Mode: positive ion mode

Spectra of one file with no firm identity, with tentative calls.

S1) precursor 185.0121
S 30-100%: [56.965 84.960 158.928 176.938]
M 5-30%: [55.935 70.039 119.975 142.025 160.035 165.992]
Reads as inorganic or metal-containing ion. Confidence 0.80.

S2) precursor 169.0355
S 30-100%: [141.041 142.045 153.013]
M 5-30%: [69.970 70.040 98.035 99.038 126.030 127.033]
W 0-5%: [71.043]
The ion is C5H5N4O3+. Some main peaks are unassigned, so the spectrum may be mixed.

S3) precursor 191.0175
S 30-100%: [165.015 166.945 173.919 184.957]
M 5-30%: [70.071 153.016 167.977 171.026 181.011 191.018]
Reads as inorganic or metal-containing ion. Confidence 0.80.

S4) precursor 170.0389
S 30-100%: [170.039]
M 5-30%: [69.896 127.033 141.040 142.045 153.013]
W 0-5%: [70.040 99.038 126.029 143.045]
Losses from the precursor: NH3 to 153.013, CO to 142.045, HNCO to 127.033. Low-mass fragments fit 70.040 C2H4N3+. No formula scored well. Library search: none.

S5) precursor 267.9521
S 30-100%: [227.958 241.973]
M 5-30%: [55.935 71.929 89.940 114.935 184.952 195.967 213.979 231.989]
Reads as inorganic or metal-containing ion. Confidence 0.80.

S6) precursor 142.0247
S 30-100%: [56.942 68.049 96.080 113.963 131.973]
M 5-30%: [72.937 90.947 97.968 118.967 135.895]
Reads as inorganic or metal-containing ion. Confidence 0.65.

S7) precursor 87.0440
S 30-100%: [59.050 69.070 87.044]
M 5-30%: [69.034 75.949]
[M+H]+ of C4H6O2; best candidate, uncertain: CC(=O)C(C)=O. Confidence 0.52.
Fragment ions: 59.050: C3H7O+ (CO lost); 69.034: C4H5O+ (H2O lost); 87.044: precursor
Candidates for C4H6O2 [M+H]+, with the chance of each: CC(=O)C(C)=O (52%); gamma-Butyrolactone, O=C1CCCO1 (7%); 3,3-dimethyloxiran-2-one, CC1(C)OC1=O (6%); Methacrylic acid, C=C(C)C(=O)O (5%); Vinyl acetate, C=COC(C)=O (5%); something else (25%)

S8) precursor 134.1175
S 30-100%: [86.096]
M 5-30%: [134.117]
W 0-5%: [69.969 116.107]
Ion C6H16NO2+, likely [M+H]+ of C6H15NO2; structure open. Confidence 0.89.
Fragment ions: 86.096: C5H12N+ (CH4O2 lost); 134.117: precursor

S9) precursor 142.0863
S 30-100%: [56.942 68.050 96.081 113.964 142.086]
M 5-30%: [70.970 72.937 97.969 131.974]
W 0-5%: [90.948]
Best ion formula, uncertain: C7H12NO2+.

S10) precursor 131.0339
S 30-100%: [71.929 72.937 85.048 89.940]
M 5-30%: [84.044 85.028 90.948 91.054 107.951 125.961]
Best ion formula, uncertain: C5H7O4+. Some main peaks are unassigned, so the spectrum may be mixed.

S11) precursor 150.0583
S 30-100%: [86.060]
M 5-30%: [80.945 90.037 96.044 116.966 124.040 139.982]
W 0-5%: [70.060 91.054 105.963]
Low-mass fragments fit 86.060 C4H8NO+. Candidate ion formulas, none certain: C5H12NO2S+, score 0.38. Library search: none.

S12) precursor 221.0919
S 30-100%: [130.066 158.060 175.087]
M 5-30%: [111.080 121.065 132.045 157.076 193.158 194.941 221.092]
[M+H]+ of C11H12N2O3; best candidate, uncertain: Oxindolylalanine, NC(CC1C(=O)Nc2ccccc21)C(=O)O. Confidence 0.62.
Fragment ions: 111.080: C7H11O+ (C4H2N2O2 lost); 121.065: C8H9O+ (C3H4N2O2 lost); 130.066: C9H8N+ (C2H5NO3 lost); 132.045: C8H6NO+ (C3H7NO2 lost); 157.076: C10H9N2+ (CH2O2 + H2O lost); 158.060: C10H8NO+ (CH5NO2 lost); 175.087: C10H11N2O+ (CH2O2 lost); 221.092: precursor
Candidates for C11H12N2O3 [M+H]+, with the chance of each: Oxindolylalanine, NC(CC1C(=O)Nc2ccccc21)C(=O)O (62%); O=C(O)C1CC2c3ccccc3NOC2N1 (4%); 2-(3-amino-2-oxo-3,4-dihydro-1H-quinolin-4-yl)acetic acid, NC1C(=O)Nc2ccccc2C1CC(=O)O (4%); O=C(O)C1CC2(O)c3ccccc3NC2N1 (3%); something else (27%)

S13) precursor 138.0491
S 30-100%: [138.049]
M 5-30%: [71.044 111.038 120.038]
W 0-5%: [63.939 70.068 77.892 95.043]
Losses from the precursor: H2O to 120.038, HCN to 111.038, HNCO to 95.043. No formula scored well. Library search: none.

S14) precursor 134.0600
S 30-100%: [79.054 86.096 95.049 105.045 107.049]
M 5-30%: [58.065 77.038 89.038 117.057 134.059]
Ion C8H8NO+, likely [M+H]+ of C8H7NO; structure open. Confidence 0.97.
Fragment ions: 77.038: C6H5+ (C2H3NO lost); 79.054: C6H7+ (C2HNO lost); 89.038: C7H5+ (CH3NO lost); 95.049: C6H7O+ (C2HN lost); 107.049: C7H7O+ (HCN lost); 117.057: C8H7N+•; 134.059: precursor
Candidates for C8H7NO [M+H]+, with the chance of each: 5-hydroxyindole, Oc1ccc2[nH]ccc2c1 (26%); 2H-isoindol-5-ol, Oc1ccc2c[nH]cc2c1 (5%); 6-Hydroxyindole, Oc1ccc2cc[nH]c2c1 (5%); 4-Hydroxyphenylacetonitrile, N#CCc1ccc(O)cc1 (5%); 4-Hydroxyindole, Oc1cccc2[nH]ccc12 (5%); something else (54%)

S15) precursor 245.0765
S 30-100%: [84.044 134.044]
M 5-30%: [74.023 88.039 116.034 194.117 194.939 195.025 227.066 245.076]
Tentatively PyroGlu-Asp, O=C(O)CC(NC(=O)C1CCC(=O)N1)C(=O)O or a related isomer (C9H12N2O6, [M+H]+). Confidence 0.63.
Fragment ions: 74.023: C2H4NO2+ (C7H9NO4 lost); 84.044: C4H6NO+ (C5H7NO5 lost); 88.039: C3H6NO2+ (C6H7NO4 lost); 116.034: C4H6NO3+ (C5H7NO3 lost); 134.044: C4H8NO4+ (C5H5NO2 lost); 227.066: C9H11N2O5+ (H2O lost); 245.076: precursor
Candidates for C9H12N2O6 [M+H]+, with the chance of each: PyroGlu-Asp, O=C(O)CC(NC(=O)C1CCC(=O)N1)C(=O)O (63%); something else (37%)

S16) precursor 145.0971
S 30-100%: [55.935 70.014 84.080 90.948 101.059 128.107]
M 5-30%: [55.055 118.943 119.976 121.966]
Best ion formula, uncertain: C6H13N2O2+. Some main peaks are unassigned, so the spectrum may be mixed.

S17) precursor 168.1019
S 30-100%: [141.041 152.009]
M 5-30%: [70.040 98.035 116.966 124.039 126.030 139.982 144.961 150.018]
Low-mass fragments fit 124.039 C6H6NO2+, 98.035 C3H4N3O+. No formula scored well. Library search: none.

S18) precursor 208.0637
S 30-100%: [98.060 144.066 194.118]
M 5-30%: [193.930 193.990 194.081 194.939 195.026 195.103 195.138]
Best ion formula, uncertain: C7H14NO4S+. This spectrum alone may not be enough to confirm it. Confidence 0.84.
Fragment ions: 98.060: C5H8NO+ (C2H6O3S lost); 144.066: C6H10NO3+ (CH4OS lost)
Candidates for C7H13NO4S [M+H]+, with the chance of each: N-Acetylmethionine sulfoxide, CC(=O)NC(CCS(C)=O)C(=O)O (40%); something else (60%)

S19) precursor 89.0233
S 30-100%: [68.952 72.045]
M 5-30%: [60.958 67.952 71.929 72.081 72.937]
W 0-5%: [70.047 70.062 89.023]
Best ion formula, uncertain: C3H5O3+. Some main peaks are unassigned, so the spectrum may be mixed.

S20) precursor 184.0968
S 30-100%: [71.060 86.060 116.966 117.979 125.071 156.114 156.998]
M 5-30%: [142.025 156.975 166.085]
Ion C9H14NO3+, likely [M+H]+ of C9H13NO3; structure open. Some main peaks are unassigned, so the spectrum may be mixed.

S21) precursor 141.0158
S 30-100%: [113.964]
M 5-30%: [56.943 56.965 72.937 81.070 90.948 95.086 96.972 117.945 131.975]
Reads as inorganic or metal-containing ion. Confidence 0.80.

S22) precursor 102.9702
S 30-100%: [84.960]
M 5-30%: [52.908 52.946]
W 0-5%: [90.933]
Reads as inorganic or metal-containing ion. Confidence 0.65.

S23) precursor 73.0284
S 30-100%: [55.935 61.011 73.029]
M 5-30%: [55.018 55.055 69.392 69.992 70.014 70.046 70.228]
Best ion formula, uncertain: C3H5O2+.

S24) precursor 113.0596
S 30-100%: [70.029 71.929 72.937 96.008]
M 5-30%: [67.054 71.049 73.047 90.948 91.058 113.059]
Best ion formula, uncertain: C6H9O2+. This spectrum alone may not be enough to confirm it. Some main peaks are unassigned, so the spectrum may be mixed.

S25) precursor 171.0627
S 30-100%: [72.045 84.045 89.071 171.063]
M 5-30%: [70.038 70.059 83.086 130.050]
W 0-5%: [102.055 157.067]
Best ion formula, uncertain: C6H12NaO4+. This spectrum alone may not be enough to confirm it. Some main peaks are unassigned, so the spectrum may be mixed.

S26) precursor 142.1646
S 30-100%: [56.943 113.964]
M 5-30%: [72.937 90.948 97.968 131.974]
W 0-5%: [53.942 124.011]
Reads as inorganic or metal-containing ion. Confidence 0.80.

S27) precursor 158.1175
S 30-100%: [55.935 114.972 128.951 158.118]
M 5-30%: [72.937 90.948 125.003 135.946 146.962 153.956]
Best ion formula, uncertain: C8H16NO2+. This spectrum alone may not be enough to confirm it. Some main peaks are unassigned, so the spectrum may be mixed.

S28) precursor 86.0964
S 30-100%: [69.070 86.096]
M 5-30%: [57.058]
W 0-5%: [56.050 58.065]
Ion C5H12N+, likely [M+H]+ of C5H11N; structure open. Confidence 0.82.
Fragment ions: 69.070: C5H9+ (NH3 lost); 86.096: precursor

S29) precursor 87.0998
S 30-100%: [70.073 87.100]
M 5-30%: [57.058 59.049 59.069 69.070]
Losses from the precursor: NH3 to 70.073. No formula scored well. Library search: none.

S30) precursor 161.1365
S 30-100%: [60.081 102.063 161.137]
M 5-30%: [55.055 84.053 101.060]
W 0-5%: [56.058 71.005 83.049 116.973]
Losses from the precursor: C3H9N to 102.063. No formula scored well. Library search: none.
